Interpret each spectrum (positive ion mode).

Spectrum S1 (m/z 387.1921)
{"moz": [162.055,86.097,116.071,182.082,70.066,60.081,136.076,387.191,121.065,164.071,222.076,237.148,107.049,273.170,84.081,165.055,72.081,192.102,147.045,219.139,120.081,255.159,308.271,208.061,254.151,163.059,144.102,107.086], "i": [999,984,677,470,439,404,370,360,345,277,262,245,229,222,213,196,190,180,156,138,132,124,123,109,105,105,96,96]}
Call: Likely formula C21H27N2O5 ([M]+, ion C21H27N2O5+). tR 126 s.
Peaks: 387.191 C21H27N2O5+ (precursor) | 255.159 C14H23O4+ (loss of C7H4N2O) | 237.148 C14H21O3+ (loss of C7H6N2O2) | 222.076 C11H12NO4+ (loss of C10H15NO) | 219.139 C14H19O2+ (loss of C7H8N2O3) | 208.061 C10H10NO4+ (loss of C11H17NO) | 192.102 C11H14NO2+ (loss of C10H13NO3) | 182.082 C9H12NO3+ | 165.055 C9H9O3+ | 164.071 C9H10NO2+ | 162.055 C9H8NO2+ | 147.045 C9H7O2+ | 144.102 C7H14NO2+ | 136.076 C8H10NO+ | 121.065 C8H9O+ | 120.081 C8H10N+ | 116.071 C5H10NO2+ | 107.086 C8H11+ | 107.049 C7H7O+ | 86.097 C5H12N+ | 84.081 C5H10N+ | 72.081 C4H10N+ | 70.066 C4H8N+ | 60.081 C3H10N+
Chance of each structure for C21H27N2O5 [M]+: 22% C[N+](C)(C)C(Cc1ccc(O)cc1)C(=O)NC(Cc1ccc(O)cc1)C(=O)O (in silico) | 78% none of these

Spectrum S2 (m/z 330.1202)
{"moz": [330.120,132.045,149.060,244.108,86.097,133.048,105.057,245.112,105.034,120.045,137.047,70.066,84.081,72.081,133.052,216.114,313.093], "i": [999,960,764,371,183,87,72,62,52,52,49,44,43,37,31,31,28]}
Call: Ion formula probably C15H16N5O4+. tR 128 s.
Peaks: 330.120 C15H16N5O4+ (precursor) | 244.108 C13H14N3O2+ (loss of C2H2N2O2) | 149.060 C9H9O2+ (loss of C6H7N5O2) | 132.045 C8H6NO+ (loss of C7H10N4O3) | 120.045 C7H6NO+ | 105.034 C7H5O+ | 84.081 C5H10N+ | 70.066 C4H8N+

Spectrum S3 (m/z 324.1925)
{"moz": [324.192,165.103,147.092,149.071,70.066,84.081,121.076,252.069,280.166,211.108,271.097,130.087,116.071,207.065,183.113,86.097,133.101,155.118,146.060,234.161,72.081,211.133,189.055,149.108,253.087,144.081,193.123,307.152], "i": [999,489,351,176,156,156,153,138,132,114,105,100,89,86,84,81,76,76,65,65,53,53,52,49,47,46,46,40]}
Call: Ion formula probably C16H26N3O4+. A better scan would help confirm this. tR 127 s.
Peaks: 324.192 C16H26N3O4+ (precursor) | 280.166 C14H22N3O3+ (loss of C2H4O) | 234.161 C13H20N3O+ (loss of C3H6O3) | 211.133 C12H19O3+ (loss of C4H7N3O) | 211.108 C10H15N2O3+ (loss of C6H11NO) | 207.065 C11H11O4+ (loss of C5H15N3) | 193.123 C12H17O2+ (loss of C4H9N3O2) | 183.113 C9H15N2O2+ (loss of C7H11NO2) | 165.103 C9H13N2O+ (loss of C7H13NO3) | 155.118 C8H15N2O+ (loss of C8H11NO3) | 149.108 C9H13N2+ (loss of C7H13NO4) | 149.071 C8H9N2O+ (loss of C8H17NO3) | 147.092 C9H11N2+ (loss of C7H15NO4) | 146.060 C9H8NO+ (loss of C7H18N2O3) | 144.081 C10H10N+ (loss of C6H16N2O4) | 133.101 C10H13+ (loss of C6H13N3O4) | 130.087 C6H12NO2+ (loss of C10H14N2O2) | 121.076 C7H9N2+ | 116.071 C5H10NO2+ | 86.097 C5H12N+ | 84.081 C5H10N+ | 72.081 C4H10N+ | 70.066 C4H8N+

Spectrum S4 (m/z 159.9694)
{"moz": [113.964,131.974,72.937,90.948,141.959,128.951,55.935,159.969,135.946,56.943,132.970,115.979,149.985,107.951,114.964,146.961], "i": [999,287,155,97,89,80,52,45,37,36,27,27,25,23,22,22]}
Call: Reads as inorganic or metal-containing ion. tR 125 s.

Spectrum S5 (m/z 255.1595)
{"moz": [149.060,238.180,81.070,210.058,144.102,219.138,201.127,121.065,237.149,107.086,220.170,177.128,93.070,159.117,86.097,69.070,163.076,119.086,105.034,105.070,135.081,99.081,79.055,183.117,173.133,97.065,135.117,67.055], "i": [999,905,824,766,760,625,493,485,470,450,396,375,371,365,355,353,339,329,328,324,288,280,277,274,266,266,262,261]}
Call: Precursor loses H2O to 237.149, 2 H2O to 219.138, 3 H2O to 201.127. Small ions: 135.117 C10H15+, 135.081 C9H11O+, 121.065 C8H9O+, 119.086 C9H11+, 107.086 C8H11+, 105.070 C8H9+, 99.081 C6H11O+, 97.065 C6H9O+, 93.070 C7H9+, 86.097 C5H12N+, 81.070 C6H9+, 79.055 C6H7+, 69.070 C5H9+, 67.055 C5H7+. tR 130 s.

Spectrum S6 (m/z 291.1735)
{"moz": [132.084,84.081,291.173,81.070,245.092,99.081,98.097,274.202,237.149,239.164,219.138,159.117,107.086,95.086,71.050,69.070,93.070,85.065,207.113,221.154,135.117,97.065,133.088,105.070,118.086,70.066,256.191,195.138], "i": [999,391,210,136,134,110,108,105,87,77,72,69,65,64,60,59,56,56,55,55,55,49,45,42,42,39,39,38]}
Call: Likely formula C13H26N2O3S ([M+H]+, ion C13H27N2O3S+). Class: Carboxylic acids and derivatives. A better scan would help confirm this. tR 129 s.
Peaks: 291.173 C13H27N2O3S+ (precursor) | 159.117 C12H15+ (loss of CH12N2O3S) | 135.117 C10H15+ (loss of C3H12N2O3S) | 132.084 C6H14NS+ (loss of C7H13NO3) | 118.086 C5H12NO2+ (loss of C8H15NOS) | 107.086 C8H11+ (loss of C5H16N2O3S) | 105.070 C8H9+ (loss of C5H18N2O3S) | 99.081 C6H11O+ (loss of C7H16N2O2S) | 98.097 C6H12N+ (loss of C7H15NO3S) | 97.065 C6H9O+ (loss of C7H18N2O2S) | 95.086 C7H11+ (loss of C6H16N2O3S) | 93.070 C7H9+ (loss of C6H18N2O3S) | 85.065 C5H9O+ | 84.081 C5H10N+ | 81.070 C6H9+ | 71.050 C4H7O+ | 69.070 C5H9+

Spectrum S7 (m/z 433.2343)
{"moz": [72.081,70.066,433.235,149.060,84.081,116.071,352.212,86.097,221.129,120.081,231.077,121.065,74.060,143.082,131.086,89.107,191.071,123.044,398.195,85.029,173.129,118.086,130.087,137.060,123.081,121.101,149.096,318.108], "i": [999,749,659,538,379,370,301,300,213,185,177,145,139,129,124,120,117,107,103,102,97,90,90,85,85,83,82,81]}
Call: Ion formula C23H33N2O6+; adduct and structure open. A better scan would help confirm this. tR 131 s.
Peaks: 433.235 C23H33N2O6+ (precursor) | 398.195 C23H28NO5+ (loss of H2O + NH3) | 352.212 C19H30NO5+ (loss of C4H3NO) | 231.077 C12H11N2O3+ | 221.129 C12H17N2O2+ | 191.071 C11H11O3+ | 173.129 C8H17N2O2+ | 149.096 C10H13O+ | 149.060 C9H9O2+ | 143.082 C6H11N2O2+ | 137.060 C8H9O2+ | 131.086 C10H11+ | 130.087 C6H12NO2+ | 123.081 C8H11O+ | 123.044 C7H7O2+ | 121.065 C8H9O+ | 120.081 C8H10N+ | 118.086 C5H12NO2+ | 116.071 C5H10NO2+ | 89.107 C4H13N2+ | 86.097 C5H12N+ | 85.029 C4H5O2+ | 84.081 C5H10N+ | 74.060 C3H8NO+ | 72.081 C4H10N+ | 70.066 C4H8N+

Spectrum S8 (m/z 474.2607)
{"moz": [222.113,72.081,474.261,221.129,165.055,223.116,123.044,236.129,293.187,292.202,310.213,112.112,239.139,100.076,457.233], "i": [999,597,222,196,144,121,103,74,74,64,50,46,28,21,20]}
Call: [M+H]+ of C25H35N3O6, probably Di-dihydrocaffeoyl spermidine, O=C(CCc1ccc(O)c(O)c1)NCCCCNCCCNC(=O)CCc1ccc(O)c(O)c1. tR 132 s.
Peaks: 474.261 C25H36N3O6+ (precursor) | 310.213 C16H28N3O3+ (loss of C9H8O3) | 293.187 C16H25N2O3+ (loss of C9H11NO3) | 292.202 C16H26N3O2+ (loss of C9H10O4) | 236.129 C13H18NO3+ (*CCCCNC(=O)CCc1ccc(O)c(O)c1) | 222.113 C12H16NO3+ (*CCCNC(=O)CCc1ccc(O)c(O)c1) | 221.129 C12H17N2O2+ | 165.055 C9H9O3+ (*C(=O)CCc1ccc(O)c(O)c1) | 123.044 C7H7O2+ (*Cc1ccc(O)c(O)c1) | 112.112 C7H14N+ | 72.081 C4H10N+
Chance of each structure for C25H35N3O6 [M+H]+: 79% Di-dihydrocaffeoyl spermidine, O=C(CCc1ccc(O)c(O)c1)NCCCCNCCCNC(=O)CCc1ccc(O)c(O)c1 | 6% NCCCCN(CCCNC(=O)CCc1ccc(O)c(O)c1)C(=O)CCc1ccc(O)c(O)c1 | 3% NCCCNCCCCN(C(=O)CCc1ccc(O)c(O)c1)C(=O)CCc1ccc(O)c(O)c1 | 3% NCCCN(CCCCNC(=O)CCc1ccc(O)c(O)c1)C(=O)CCc1ccc(O)c(O)c1 | 9% none of these

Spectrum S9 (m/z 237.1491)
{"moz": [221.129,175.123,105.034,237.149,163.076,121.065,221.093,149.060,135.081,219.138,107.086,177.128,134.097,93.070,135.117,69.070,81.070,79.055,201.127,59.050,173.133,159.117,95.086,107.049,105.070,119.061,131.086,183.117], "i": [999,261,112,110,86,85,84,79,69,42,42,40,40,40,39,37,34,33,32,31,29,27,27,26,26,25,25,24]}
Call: Likely formula C14H20O3 ([M+H]+, ion C14H21O3+). Much of the strong signal is not assigned to this ion. tR 130 s.

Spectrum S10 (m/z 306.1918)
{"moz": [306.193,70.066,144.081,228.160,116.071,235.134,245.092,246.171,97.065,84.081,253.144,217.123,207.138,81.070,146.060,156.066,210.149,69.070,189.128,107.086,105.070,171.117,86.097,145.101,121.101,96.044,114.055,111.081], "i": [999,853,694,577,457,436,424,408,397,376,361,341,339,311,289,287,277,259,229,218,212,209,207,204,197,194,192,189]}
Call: Likely formula C14H27NO6 ([M+H]+, ion C14H28NO6+). A better scan would help confirm this. tR 130 s.
Peaks: 306.193 C14H28NO6+ (precursor) | 253.144 C14H21O4+ (loss of 2 H2O + NH3) | 246.171 C12H24NO4+ (loss of C2H4O2) | 235.134 C14H19O3+ (loss of H9NO3) | 228.160 C12H22NO3+ (loss of C2H6O3) | 217.123 C14H17O2+ (loss of H11NO4) | 210.149 C12H20NO2+ (loss of C2H8O4) | 207.138 C13H19O2+ (loss of CH9NO4) | 189.128 C13H17O+ (loss of CH11NO5) | 171.117 C13H15+ (loss of CH13NO6) | 156.066 C7H10NO3+ (loss of C7H18O3) | 146.060 C9H8NO+ (loss of C5H20O5) | 145.101 C11H13+ (loss of C3H15NO6) | 144.081 C10H10N+ (loss of C4H18O6) | 116.071 C5H10NO2+ (loss of C9H18O4) | 114.055 C5H8NO2+ (loss of C9H20O4) | 111.081 C7H11O+ (loss of C7H17NO5) | 107.086 C8H11+ (loss of C6H17NO6) | 105.070 C8H9+ | 97.065 C6H9O+ | 96.044 C5H6NO+ | 86.097 C5H12N+ | 84.081 C5H10N+ | 81.070 C6H9+ | 70.066 C4H8N+ | 69.070 C5H9+

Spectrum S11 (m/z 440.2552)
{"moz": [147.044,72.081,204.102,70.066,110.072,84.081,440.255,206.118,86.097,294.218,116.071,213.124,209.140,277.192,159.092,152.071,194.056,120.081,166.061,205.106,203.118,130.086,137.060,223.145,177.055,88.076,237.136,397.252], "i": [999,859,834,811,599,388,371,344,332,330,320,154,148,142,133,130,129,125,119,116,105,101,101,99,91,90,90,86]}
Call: Ion formula probably C25H34N3O4+. tR 127 s.
Peaks: 440.255 C25H34N3O4+ (precursor) | 294.218 C16H28N3O2+ (loss of C9H6O2) | 277.192 C16H25N2O2+ (loss of C9H9NO2) | 223.145 C12H19N2O2+ | 213.124 C10H17N2O3+ | 206.118 C12H16NO2+ | 204.102 C12H14NO2+ | 203.118 C12H15N2O+ | 194.056 C8H8N3O3+ | 177.055 C10H9O3+ | 166.061 C7H8N3O2+ | 159.092 C10H11N2+ | 152.071 C8H10NO2+ | 147.044 C9H7O2+ | 137.060 C8H9O2+ | 130.086 C6H12NO2+ | 120.081 C8H10N+ | 116.071 C5H10NO2+ | 110.072 C5H8N3+ | 88.076 C4H10NO+ | 86.097 C5H12N+ | 84.081 C5H10N+ | 72.081 C4H10N+ | 70.066 C4H8N+
Chance of each structure for C25H33N3O4 [M+H]+: 9% O=C(C=Cc1ccc(O)cc1)NCCCCNCCCNC(=O)CCc1ccc(O)cc1 (in silico) | 3% NCCCCN(CCCNC(=O)CCc1ccc(O)cc1)C(=O)C=Cc1ccc(O)cc1 (in silico) | 88% none of these

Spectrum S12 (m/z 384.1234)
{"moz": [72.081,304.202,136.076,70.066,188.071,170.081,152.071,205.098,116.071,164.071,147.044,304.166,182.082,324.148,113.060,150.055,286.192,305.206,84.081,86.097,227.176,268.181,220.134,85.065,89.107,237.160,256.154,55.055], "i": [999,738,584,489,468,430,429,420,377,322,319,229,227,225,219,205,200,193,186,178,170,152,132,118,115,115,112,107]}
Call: Likely formula C16H21N3O6S ([M+H]+, ion C16H22N3O6S+). Class: Carboxylic acids and derivatives. tR 129 s.
Peaks: 304.166 C16H22N3O3+ (loss of SO3) | 256.154 C13H22NO4+ (loss of C3N2O2S) | 237.160 C13H21N2O2+ (loss of C3HNO4S) | 220.134 C13H18NO2+ (loss of C3H4N2O4S) | 205.098 C11H13N2O2+ (loss of C5H9NO4S) | 188.071 C11H10NO2+ (loss of C5H12N2O4S) | 182.082 C9H12NO3+ | 170.081 C8H12NO3+ | 164.071 C9H10NO2+ | 152.071 C8H10NO2+ | 150.055 C8H8NO2+ | 147.044 C9H7O2+ | 136.076 C8H10NO+ | 116.071 C5H10NO2+ | 113.060 C6H9O2+ | 89.107 C4H13N2+ | 86.097 C5H12N+ | 85.065 C5H9O+ | 84.081 C5H10N+ | 72.081 C4H10N+ | 70.066 C4H8N+ | 55.055 C4H7+
Chance of each structure for C16H21N3O6S [M+H]+: 13% CC(C)C(N)C(=O)NC(Cc1cn(S(=O)(=O)O)c2ccccc12)C(=O)O (in silico) | 87% none of these

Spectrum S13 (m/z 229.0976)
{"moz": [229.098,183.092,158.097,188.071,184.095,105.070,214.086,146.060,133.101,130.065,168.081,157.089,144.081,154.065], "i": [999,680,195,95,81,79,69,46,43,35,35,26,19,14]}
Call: Tentatively CC1=NC(C(=O)O)Cc2c1[nH]c1ccccc21 (C13H12N2O2, [M+H]+). tR 131 s.
Peaks: 229.098 C13H13N2O2+ (precursor) | 188.071 C11H10NO2+ (loss of C2H3N) | 183.092 C12H11N2+ (loss of CH2O2) | 168.081 C12H10N+ (loss of CH3NO2) | 158.097 C11H12N+ (loss of C2HNO2) | 146.060 C9H8NO+ (loss of C4H5NO) | 133.101 C10H13+ (loss of C3N2O2) | 130.065 C9H8N+ (loss of C4H5NO2) | 105.070 C8H9+ (loss of C5H4N2O2)
Chance of each structure for C13H12N2O2 [M+H]+: 55% CC1=NC(C(=O)O)Cc2c1[nH]c1ccccc21 | 45% none of these

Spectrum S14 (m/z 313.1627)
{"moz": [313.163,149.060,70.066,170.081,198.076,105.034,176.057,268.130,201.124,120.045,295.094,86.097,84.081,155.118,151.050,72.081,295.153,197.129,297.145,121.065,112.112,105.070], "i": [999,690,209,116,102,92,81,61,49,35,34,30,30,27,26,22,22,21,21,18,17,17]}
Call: Small ions: 70.066 C4H8N+. tR 129 s.

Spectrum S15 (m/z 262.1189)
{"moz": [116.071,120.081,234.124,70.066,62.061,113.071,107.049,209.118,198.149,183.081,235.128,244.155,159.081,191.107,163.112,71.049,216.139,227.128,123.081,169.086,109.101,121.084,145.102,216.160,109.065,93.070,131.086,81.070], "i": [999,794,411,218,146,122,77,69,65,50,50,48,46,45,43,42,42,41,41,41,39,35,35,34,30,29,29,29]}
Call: Likely formula C13H15N3O3 ([M+H]+, ion C13H16N3O3+). tR 131 s.
Peaks: 234.124 C12H16N3O2+ (loss of CO) | 191.107 C12H15O2+ (loss of CHN3O) | 169.086 C9H13O3+ (loss of C4H3N3) | 163.112 C11H15O+ (loss of C2HN3O2) | 159.081 C11H11O+ (loss of C2H5N3O2) | 123.081 C8H11O+ (loss of C5H5N3O2) | 120.081 C8H10N+ (loss of C5H6N2O3) | 116.071 C5H10NO2+ (loss of C8H6N2O) | 113.071 C5H9N2O+ (loss of C8H7NO2) | 107.049 C7H7O+ (loss of C6H9N3O2) | 71.049 C4H7O+ (loss of C9H9N3O2) | 70.066 C4H8N+ (loss of C9H8N2O3) | 62.061 C2H8NO+

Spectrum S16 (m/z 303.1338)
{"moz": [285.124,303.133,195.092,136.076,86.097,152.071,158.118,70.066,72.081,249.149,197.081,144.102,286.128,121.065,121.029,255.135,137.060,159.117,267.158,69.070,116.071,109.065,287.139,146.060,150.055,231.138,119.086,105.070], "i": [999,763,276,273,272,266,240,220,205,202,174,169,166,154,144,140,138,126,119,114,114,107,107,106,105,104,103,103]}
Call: Tentatively Aspergillspin B, OCC(O)C(O)CC(O)c1nccc2c1[nH]c1ccccc12 (C16H18N2O4, [M+H]+). A better scan would help confirm this. tR 127 s.
Peaks: 303.133 C16H19N2O4+ (precursor) | 285.124 C16H17N2O3+ (loss of H2O) | 231.138 C15H19O2+ (loss of CN2O2) | 197.081 C10H13O4+ (loss of C6H6N2) | 195.092 C13H11N2+ (loss of C3H8O4) | 159.117 C12H15+ (loss of C4H4N2O4) | 152.071 C8H10NO2+ (loss of C8H9NO2) | 150.055 C8H8NO2+ (loss of C8H11NO2) | 146.060 C9H8NO+ (loss of C7H11NO3) | 144.102 C7H14NO2+ (loss of C9H5NO2) | 137.060 C8H9O2+ (loss of C8H10N2O2) | 136.076 C8H10NO+ (loss of C8H9NO3) | 121.065 C8H9O+ (loss of C8H10N2O3) | 121.029 C7H5O2+ (loss of C9H14N2O2) | 119.086 C9H11+ (loss of C7H8N2O4) | 116.071 C5H10NO2+ (loss of C11H9NO2) | 109.065 C7H9O+ (loss of C9H10N2O3) | 105.070 C8H9+ (loss of C8H10N2O4) | 86.097 C5H12N+ | 72.081 C4H10N+ | 70.066 C4H8N+ | 69.070 C5H9+
Chance of each structure for C16H18N2O4 [M+H]+: 54% Aspergillspin B, OCC(O)C(O)CC(O)c1nccc2c1[nH]c1ccccc12 | 46% none of these

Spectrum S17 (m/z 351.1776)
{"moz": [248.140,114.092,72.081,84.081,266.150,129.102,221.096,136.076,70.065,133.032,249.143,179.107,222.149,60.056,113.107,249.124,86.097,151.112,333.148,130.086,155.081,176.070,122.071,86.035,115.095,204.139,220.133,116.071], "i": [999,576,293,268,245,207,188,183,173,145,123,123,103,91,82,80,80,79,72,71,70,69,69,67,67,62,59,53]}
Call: Candidate ion formulas, none certain: C15H23N6O4+ 0.20. Small ions: 155.081 C7H11N2O2+, 151.112 C10H15O+, 136.076 C8H10NO+, 130.086 C6H12NO2+, 129.102 C6H13N2O+, 122.071 C6H8N3+, 116.071 C5H10NO2+, 114.092 C6H12NO+, 113.107 C6H13N2+, 86.097 C5H12N+, 84.081 C5H10N+, 72.081 C4H10N+, 70.065 C4H8N+. tR 126 s.

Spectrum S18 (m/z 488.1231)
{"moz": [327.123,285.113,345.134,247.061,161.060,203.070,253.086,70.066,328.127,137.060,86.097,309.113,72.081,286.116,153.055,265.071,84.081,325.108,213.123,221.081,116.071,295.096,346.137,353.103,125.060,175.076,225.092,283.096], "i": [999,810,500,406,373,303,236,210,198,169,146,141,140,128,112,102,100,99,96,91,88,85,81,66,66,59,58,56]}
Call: Small ions: 153.055 C8H9O3+, 125.060 C7H9O2+, 116.071 C5H10NO2+, 86.097 C5H12N+, 84.081 C5H10N+, 72.081 C4H10N+, 70.066 C4H8N+. tR 128 s.

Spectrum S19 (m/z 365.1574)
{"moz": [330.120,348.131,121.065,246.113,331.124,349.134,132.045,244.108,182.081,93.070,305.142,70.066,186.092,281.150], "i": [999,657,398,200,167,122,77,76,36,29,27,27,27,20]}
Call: Ion formula probably C15H21N6O5+. tR 128 s.
Peaks: 348.131 C15H18N5O5+ (loss of NH3) | 330.120 C15H16N5O4+ (loss of H2O + NH3) | 244.108 C13H14N3O2+ (loss of C2H7N3O3) | 132.045 C8H6NO+ | 121.065 C8H9O+

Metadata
Sample origin: Mus musculus
Instrument: Q Exactive
Sample: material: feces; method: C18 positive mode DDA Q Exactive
Title: Maternal Infant Mouse Antibiotics
Accession: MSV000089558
